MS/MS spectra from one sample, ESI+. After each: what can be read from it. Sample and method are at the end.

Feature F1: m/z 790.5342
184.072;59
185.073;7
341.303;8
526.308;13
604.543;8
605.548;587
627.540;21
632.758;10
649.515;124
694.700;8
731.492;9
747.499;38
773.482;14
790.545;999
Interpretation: Tentative composition C43H78NNaO8P+. This spectrum alone may not be enough to confirm it. RT 17.8 min.
Assigned peaks: 649.515: C41H70NaO4+; 747.499: C41H73NaO8P+ (C2H5N lost); 790.545: C43H78NNaO8P+ precursor

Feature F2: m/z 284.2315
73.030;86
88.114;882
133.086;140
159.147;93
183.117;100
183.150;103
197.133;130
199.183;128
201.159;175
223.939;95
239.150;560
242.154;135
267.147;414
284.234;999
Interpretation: No confident match or formula. RT 17.9 min.

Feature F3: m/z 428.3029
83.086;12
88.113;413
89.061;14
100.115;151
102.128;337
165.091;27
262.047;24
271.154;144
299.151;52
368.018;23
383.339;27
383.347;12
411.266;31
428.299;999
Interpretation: Fragments with one fitting formula: 102.128 C6H16N+, 88.113 C5H14N+. RT 19.1 min.

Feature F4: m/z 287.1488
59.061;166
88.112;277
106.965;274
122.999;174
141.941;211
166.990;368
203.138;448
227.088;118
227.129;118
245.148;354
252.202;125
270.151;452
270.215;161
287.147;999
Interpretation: Precursor loses C2H4O2 to 227.129. Fragments with one fitting formula: 88.112 C5H14N+, 59.061 C2H7N2+. RT 19.3 min.

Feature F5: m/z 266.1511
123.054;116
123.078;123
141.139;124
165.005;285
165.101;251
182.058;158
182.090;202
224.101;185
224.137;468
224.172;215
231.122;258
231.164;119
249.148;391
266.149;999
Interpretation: Fragments with one fitting formula: 141.139 C8H17N2+. RT 19.6 min.

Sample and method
Organism or sample type: Mus musculus
Health: control
Material: kidney
Enos background: +/+
Genotype: db/m
Data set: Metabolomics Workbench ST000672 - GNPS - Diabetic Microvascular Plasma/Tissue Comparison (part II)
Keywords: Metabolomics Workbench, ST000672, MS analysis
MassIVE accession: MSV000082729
